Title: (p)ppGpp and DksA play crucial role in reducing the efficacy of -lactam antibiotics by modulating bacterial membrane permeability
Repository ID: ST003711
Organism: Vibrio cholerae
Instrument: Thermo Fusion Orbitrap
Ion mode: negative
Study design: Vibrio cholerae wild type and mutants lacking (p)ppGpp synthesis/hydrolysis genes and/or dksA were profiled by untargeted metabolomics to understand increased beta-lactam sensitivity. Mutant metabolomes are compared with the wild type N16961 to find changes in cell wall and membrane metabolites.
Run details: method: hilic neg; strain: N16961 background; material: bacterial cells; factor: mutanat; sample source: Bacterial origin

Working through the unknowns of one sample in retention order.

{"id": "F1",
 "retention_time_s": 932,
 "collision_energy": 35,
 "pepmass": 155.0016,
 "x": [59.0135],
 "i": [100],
 "assignment": ["C2H3O2- loss of CH4O3S"]}
Result: Ion formula probably C3H7O5S-. This spectrum alone may not be enough to confirm it. Confidence 0.78.
Chance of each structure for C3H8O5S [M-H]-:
LLQ, O=S(=O)(O)CC(O)CO: 45%
2,2-dihydroxypropane-1-sulfonic acid, CC(O)(O)CS(=O)(=O)O: 3%
something else: 52%

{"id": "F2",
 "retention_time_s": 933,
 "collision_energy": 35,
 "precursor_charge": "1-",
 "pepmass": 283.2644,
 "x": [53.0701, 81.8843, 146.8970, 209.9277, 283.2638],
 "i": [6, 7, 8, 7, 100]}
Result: Ion formula probably C18H35O2-.

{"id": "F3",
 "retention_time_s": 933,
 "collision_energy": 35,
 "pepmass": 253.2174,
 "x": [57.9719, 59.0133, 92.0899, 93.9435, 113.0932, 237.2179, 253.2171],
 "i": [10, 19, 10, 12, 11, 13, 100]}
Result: Ion formula probably C16H29O2-.

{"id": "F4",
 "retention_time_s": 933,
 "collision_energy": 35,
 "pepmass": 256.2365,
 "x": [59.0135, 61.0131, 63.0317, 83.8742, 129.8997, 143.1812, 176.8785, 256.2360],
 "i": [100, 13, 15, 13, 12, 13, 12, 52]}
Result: The ion is C16H31O2-. What was isolated is the M+1 isotope of that ion. Confidence 0.98.

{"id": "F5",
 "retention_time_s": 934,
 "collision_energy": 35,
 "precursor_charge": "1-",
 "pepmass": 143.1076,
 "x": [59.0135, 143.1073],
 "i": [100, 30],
 "assignment": ["C2H3O2- loss of C6H12", "C8H15O2- precursor"]}
Result: Likely formula C8H16O2 ([M-H]-, ion C8H15O2-). Confidence 0.74.
Chance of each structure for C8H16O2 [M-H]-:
Hexyl acetate, CCCCCCOC(C)=O: 25%
something else: 75%

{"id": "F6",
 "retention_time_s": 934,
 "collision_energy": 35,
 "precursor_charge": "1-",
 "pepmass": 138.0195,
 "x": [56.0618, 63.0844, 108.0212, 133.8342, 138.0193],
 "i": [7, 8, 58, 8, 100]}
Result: Likely formula C6H5NO3 ([M-H]-, ion C6H4NO3-).

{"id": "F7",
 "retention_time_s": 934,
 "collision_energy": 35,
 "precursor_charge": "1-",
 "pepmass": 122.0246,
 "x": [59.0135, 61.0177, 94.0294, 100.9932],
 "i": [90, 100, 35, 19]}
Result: Likely formula C6H5NO2 ([M-H]-, ion C6H4NO2-).

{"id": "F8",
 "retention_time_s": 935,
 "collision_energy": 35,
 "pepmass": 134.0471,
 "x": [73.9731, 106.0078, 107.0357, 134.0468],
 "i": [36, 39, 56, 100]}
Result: The ion is C5H4N5-. A better scan would help confirm this.

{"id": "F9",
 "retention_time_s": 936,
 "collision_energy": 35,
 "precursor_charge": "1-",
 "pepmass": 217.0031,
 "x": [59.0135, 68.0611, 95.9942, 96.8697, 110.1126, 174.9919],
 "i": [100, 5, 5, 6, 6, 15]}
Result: Losses from the precursor: C2H2O to 174.9919. Formula: undetermined. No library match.

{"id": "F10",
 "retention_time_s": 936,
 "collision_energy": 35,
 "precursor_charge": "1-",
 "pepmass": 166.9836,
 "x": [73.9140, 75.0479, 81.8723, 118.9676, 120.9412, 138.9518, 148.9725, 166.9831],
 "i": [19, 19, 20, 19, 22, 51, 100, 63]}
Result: Reads as inorganic or metal-containing ion. A better scan would help confirm this. Confidence 0.78.

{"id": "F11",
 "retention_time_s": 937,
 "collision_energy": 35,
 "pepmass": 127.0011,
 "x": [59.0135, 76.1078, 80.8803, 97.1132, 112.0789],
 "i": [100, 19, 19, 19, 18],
 "assignment": ["C2H3O2- loss of CHNaO2", "", "", "", ""]}
Result: Ion formula probably C3H4NaO4-. This ion alone may not settle the call. Confidence 0.68.

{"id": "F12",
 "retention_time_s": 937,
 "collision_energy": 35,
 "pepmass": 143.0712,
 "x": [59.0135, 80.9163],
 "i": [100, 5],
 "assignment": ["C2H3O2- loss of C5H8O", ""]}
Result: Ion formula probably C7H11O3-. Confidence 0.83. The spectrum may be mixed.

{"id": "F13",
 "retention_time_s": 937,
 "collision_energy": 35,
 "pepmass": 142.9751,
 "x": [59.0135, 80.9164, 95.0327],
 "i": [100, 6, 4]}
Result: Ion formula probably C2H4ClO5-. This ion alone may not settle the call. Confidence 0.74. The spectrum may be mixed.

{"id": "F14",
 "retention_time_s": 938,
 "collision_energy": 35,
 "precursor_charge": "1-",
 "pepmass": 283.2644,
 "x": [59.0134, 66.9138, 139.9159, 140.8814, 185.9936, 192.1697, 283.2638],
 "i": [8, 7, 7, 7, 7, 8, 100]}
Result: Ion formula probably C18H35O2-.

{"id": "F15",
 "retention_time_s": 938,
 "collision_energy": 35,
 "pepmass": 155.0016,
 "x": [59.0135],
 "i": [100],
 "assignment": ["C2H3O2- loss of CH4O3S"]}
Result: Ion formula probably C3H7O5S-. This spectrum alone may not be enough to confirm it. Confidence 0.79.
Chance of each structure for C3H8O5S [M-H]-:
LLQ, O=S(=O)(O)CC(O)CO: 45%
2,2-dihydroxypropane-1-sulfonic acid, CC(O)(O)CS(=O)(=O)O: 3%
something else: 52%

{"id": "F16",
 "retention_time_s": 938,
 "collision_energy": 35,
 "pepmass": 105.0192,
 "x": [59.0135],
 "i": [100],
 "assignment": ["C2H3O2- loss of CH2O2"]}
Result: Ion formula probably C3H5O4-. Confidence 0.89.

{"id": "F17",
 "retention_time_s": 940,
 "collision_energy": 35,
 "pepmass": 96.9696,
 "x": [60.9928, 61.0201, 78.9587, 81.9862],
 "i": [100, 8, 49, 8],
 "assignment": ["CHO3- loss of HCl", "", "CClO2- loss of H2O", ""]}
Result: Likely formula CH3ClO3 ([M-H]-, ion CH2ClO3-). A better scan would help confirm this. Confidence 0.79.
Chance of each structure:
chloromethanetriol, OC(O)(O)Cl as [M-H]-: 23%
Carbonic acid, O=C(O)O as [M+Cl]-: 6%
something else: 71%

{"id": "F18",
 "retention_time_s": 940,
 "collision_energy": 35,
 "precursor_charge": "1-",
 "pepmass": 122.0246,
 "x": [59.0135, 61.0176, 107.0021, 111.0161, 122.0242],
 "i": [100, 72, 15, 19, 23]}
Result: The ion is C6H4NO2-. A better scan would help confirm this.

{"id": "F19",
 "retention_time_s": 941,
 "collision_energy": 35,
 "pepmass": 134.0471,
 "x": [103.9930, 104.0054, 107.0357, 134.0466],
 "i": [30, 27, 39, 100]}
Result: The ion is C5H4N5-. A better scan would help confirm this.
